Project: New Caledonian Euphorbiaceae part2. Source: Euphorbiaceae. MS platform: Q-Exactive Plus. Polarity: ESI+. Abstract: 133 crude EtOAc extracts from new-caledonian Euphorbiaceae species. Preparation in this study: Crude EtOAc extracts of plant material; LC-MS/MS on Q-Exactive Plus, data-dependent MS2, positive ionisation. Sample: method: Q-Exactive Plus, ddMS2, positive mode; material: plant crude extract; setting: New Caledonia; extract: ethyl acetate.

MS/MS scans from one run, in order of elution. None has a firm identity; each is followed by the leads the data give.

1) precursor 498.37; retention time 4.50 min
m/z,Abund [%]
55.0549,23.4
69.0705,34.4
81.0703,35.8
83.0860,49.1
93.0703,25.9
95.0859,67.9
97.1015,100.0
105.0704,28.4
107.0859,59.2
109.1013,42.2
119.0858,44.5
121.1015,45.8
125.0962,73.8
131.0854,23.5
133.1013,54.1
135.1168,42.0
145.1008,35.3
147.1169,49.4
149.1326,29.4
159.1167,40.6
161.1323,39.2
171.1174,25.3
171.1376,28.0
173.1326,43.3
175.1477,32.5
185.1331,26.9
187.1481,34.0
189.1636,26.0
Fragments with one fitting formula: 171.1174 C13H15+, 131.0854 C10H11+, 119.0858 C9H11+, 109.1013 C8H13+, 107.0859 C8H11+, 105.0704 C8H9+, 97.1015 C7H13+, 95.0859 C7H11+, 93.0703 C7H9+, 83.0860 C6H11+, 81.0703 C6H9+, 69.0705 C5H9+, 55.0549 C4H7+. No formula scored well. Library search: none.

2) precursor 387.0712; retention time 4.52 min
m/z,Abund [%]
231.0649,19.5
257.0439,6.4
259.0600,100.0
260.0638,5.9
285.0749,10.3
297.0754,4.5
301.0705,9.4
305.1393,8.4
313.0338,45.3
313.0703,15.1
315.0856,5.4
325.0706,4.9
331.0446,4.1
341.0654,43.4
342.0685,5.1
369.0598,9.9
No formula scored well. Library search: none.

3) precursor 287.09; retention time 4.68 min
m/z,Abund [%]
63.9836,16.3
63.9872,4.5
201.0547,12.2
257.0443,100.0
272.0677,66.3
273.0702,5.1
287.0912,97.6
No formula scored well. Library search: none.

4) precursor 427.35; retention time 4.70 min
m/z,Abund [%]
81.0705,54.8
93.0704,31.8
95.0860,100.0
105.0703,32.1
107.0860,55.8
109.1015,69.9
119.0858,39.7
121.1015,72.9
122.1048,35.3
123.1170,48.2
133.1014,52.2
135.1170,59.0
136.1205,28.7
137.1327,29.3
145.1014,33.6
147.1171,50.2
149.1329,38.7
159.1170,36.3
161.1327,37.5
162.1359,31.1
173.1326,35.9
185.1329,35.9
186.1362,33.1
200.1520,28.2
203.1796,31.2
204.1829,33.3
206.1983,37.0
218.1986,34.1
Fragments with one fitting formula: 137.1327 C10H17+, 119.0858 C9H11+, 109.1015 C8H13+, 107.0860 C8H11+, 105.0703 C8H9+, 95.0860 C7H11+, 93.0704 C7H9+, 81.0705 C6H9+. No formula scored well. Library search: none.

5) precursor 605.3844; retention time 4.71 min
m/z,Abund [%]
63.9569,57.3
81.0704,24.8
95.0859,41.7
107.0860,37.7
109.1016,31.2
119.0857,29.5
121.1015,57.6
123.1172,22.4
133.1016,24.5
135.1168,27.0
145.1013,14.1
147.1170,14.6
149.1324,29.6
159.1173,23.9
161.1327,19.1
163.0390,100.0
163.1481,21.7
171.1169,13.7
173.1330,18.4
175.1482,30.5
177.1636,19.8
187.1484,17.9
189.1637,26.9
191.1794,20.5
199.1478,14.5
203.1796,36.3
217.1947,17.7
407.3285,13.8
Fragments with one fitting formula: 171.1169 C13H15+, 119.0857 C9H11+, 109.1016 C8H13+, 107.0860 C8H11+, 95.0859 C7H11+, 81.0704 C6H9+. No formula scored well. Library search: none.

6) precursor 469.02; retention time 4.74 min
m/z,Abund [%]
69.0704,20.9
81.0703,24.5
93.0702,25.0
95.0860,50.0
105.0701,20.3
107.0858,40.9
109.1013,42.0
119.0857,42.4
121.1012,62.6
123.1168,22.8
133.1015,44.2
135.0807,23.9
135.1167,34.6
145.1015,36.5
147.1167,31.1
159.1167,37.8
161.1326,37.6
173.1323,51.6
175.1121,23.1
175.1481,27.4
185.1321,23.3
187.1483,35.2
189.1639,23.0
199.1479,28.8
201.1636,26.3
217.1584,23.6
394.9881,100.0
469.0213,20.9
Fragments with one fitting formula: 135.0807 C9H11O+, 119.0857 C9H11+, 109.1013 C8H13+, 107.0858 C8H11+, 105.0701 C8H9+, 95.0860 C7H11+, 93.0702 C7H9+, 81.0703 C6H9+, 69.0704 C5H9+. No formula scored well. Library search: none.

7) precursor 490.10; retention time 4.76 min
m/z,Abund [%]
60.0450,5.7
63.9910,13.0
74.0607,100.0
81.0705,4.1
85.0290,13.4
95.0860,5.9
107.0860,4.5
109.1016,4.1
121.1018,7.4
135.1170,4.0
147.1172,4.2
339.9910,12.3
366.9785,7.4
Fragments with one fitting formula: 95.0860 C7H11+, 85.0290 C4H5O2+, 74.0607 C3H8NO+, 60.0450 C2H6NO+. No formula scored well. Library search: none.

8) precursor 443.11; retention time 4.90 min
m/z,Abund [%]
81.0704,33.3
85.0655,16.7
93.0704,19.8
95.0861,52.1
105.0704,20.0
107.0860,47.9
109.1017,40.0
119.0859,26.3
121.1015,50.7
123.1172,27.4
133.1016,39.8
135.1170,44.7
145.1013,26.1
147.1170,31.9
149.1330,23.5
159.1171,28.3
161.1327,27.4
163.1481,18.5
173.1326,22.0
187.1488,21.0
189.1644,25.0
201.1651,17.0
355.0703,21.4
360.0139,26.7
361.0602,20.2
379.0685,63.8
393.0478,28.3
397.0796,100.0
Fragments with one fitting formula: 119.0859 C9H11+, 109.1017 C8H13+, 107.0860 C8H11+, 105.0704 C8H9+, 95.0861 C7H11+, 93.0704 C7H9+, 85.0655 C5H9O+, 81.0704 C6H9+. No formula scored well. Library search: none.

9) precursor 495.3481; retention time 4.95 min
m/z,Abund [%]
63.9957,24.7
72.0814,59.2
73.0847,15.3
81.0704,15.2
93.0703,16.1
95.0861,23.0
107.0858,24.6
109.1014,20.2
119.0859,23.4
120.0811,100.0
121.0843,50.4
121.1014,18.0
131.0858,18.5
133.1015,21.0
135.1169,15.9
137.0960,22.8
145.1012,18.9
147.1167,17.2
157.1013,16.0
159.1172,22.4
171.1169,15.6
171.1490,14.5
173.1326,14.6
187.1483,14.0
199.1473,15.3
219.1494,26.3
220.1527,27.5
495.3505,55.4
Fragments with one fitting formula: 171.1169 C13H15+, 157.1013 C12H13+, 131.0858 C10H11+, 120.0811 C8H10N+, 119.0859 C9H11+, 109.1014 C8H13+, 107.0858 C8H11+, 95.0861 C7H11+, 93.0703 C7H9+, 81.0704 C6H9+, 72.0814 C4H10N+. No formula scored well. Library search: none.

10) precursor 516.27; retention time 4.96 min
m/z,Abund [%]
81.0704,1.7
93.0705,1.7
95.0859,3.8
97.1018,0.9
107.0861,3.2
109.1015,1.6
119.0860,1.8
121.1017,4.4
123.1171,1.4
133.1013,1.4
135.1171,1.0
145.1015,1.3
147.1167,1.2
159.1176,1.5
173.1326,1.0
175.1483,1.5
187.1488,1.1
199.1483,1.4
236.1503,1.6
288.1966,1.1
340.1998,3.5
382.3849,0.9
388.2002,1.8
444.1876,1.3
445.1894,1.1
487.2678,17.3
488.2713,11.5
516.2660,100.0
Fragments with one fitting formula: 119.0860 C9H11+, 109.1015 C8H13+, 107.0861 C8H11+, 97.1018 C7H13+, 95.0859 C7H11+, 93.0705 C7H9+, 81.0704 C6H9+. No formula scored well. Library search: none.

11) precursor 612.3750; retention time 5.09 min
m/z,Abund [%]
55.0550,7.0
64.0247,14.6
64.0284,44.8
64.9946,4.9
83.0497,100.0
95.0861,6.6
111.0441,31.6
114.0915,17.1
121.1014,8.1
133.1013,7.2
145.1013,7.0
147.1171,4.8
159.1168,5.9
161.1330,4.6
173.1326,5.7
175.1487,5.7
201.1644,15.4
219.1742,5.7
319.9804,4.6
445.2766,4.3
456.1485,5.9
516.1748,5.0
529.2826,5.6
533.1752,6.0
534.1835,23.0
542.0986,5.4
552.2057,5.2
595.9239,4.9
Fragments with one fitting formula: 114.0915 C6H12NO+, 95.0861 C7H11+, 83.0497 C5H7O+, 55.0550 C4H7+. No formula scored well. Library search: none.

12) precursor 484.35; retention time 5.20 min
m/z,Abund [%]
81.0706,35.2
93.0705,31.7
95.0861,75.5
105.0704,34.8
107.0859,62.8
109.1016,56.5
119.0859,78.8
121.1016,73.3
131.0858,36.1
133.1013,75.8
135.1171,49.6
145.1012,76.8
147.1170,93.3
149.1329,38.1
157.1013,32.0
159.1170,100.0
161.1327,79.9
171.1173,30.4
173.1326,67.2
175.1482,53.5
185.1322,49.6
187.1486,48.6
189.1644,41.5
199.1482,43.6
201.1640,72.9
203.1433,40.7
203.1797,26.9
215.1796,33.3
Ion formula C31H47O4+; adduct and structure open. The selected precursor is its M+1 isotope peak.

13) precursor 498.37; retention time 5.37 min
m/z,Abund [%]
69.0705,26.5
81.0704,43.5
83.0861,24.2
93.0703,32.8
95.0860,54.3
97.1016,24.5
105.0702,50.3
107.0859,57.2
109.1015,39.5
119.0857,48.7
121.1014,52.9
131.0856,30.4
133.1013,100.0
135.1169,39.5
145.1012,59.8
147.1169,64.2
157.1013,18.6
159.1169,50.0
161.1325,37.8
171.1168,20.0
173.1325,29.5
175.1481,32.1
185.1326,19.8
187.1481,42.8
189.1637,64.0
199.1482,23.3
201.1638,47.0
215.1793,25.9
Fragments with one fitting formula: 171.1168 C13H15+, 157.1013 C12H13+, 131.0856 C10H11+, 119.0857 C9H11+, 109.1015 C8H13+, 107.0859 C8H11+, 105.0702 C8H9+, 97.1016 C7H13+, 95.0860 C7H11+, 93.0703 C7H9+, 83.0861 C6H11+, 81.0704 C6H9+, 69.0705 C5H9+. No formula scored well. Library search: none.

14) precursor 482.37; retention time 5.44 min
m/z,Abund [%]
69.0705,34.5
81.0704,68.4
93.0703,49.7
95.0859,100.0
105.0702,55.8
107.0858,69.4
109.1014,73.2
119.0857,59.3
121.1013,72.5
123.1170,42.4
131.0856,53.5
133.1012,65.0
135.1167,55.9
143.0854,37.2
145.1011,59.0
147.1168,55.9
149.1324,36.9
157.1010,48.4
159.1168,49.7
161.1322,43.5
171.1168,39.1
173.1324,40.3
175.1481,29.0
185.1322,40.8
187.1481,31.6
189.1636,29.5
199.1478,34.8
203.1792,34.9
Tentative composition C32H49O3+. The selected precursor is its M+1 isotope peak.

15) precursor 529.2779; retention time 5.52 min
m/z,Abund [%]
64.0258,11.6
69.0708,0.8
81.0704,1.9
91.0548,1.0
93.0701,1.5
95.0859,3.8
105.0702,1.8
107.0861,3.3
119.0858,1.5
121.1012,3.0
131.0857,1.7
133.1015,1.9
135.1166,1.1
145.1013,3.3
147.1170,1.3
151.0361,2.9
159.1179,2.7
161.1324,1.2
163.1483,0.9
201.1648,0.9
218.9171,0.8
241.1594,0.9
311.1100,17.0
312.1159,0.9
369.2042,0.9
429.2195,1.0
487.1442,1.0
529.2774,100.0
Fragments with one fitting formula: 131.0857 C10H11+, 119.0858 C9H11+, 107.0861 C8H11+, 105.0702 C8H9+, 95.0859 C7H11+, 93.0701 C7H9+, 91.0548 C7H7+, 81.0704 C6H9+. No formula scored well. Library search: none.

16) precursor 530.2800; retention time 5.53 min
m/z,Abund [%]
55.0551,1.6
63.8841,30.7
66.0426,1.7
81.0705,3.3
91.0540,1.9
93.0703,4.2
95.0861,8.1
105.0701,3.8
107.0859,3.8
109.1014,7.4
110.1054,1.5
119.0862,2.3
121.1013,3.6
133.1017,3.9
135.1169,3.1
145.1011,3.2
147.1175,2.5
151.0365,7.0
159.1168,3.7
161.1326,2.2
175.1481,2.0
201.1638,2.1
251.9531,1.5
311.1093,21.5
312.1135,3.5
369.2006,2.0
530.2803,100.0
Fragments with one fitting formula: 119.0862 C9H11+, 109.1014 C8H13+, 107.0859 C8H11+, 105.0701 C8H9+, 95.0861 C7H11+, 93.0703 C7H9+, 91.0540 C7H7+, 81.0705 C6H9+, 55.0551 C4H7+. No formula scored well. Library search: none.

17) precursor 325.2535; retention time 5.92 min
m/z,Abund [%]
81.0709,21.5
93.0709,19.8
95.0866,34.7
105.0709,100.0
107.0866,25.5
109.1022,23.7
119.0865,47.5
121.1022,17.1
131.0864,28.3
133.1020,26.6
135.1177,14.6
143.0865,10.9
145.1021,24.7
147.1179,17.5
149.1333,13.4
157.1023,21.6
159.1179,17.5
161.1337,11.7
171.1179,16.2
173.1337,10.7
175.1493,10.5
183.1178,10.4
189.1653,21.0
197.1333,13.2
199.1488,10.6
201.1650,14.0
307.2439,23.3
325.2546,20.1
Fragments with one fitting formula: 171.1179 C13H15+, 157.1023 C12H13+, 143.0865 C11H11+, 131.0864 C10H11+, 119.0865 C9H11+, 107.0866 C8H11+, 105.0709 C8H9+. No formula scored well. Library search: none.

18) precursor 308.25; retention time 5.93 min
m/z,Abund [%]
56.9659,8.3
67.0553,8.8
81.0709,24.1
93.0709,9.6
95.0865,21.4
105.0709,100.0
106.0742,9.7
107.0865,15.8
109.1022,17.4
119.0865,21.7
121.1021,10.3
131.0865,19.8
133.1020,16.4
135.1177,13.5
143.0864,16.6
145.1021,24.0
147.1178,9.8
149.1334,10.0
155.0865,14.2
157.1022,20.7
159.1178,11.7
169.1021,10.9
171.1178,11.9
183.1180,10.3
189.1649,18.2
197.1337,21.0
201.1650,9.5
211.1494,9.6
Fragments with one fitting formula: 107.0865 C8H11+, 105.0709 C8H9+, 95.0865 C7H11+. No formula scored well. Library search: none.

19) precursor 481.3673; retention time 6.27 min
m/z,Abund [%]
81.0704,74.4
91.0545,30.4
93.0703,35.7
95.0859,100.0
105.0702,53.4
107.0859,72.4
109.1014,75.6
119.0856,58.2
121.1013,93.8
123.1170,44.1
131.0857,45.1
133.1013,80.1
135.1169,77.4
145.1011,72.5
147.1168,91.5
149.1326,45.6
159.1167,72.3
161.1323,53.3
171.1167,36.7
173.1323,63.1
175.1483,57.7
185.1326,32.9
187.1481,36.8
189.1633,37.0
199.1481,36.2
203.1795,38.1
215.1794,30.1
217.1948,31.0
Fragments with one fitting formula: 171.1167 C13H15+, 131.0857 C10H11+, 119.0856 C9H11+, 109.1014 C8H13+, 107.0859 C8H11+, 105.0702 C8H9+, 95.0859 C7H11+, 93.0703 C7H9+, 91.0545 C7H7+, 81.0704 C6H9+. No formula scored well. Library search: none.
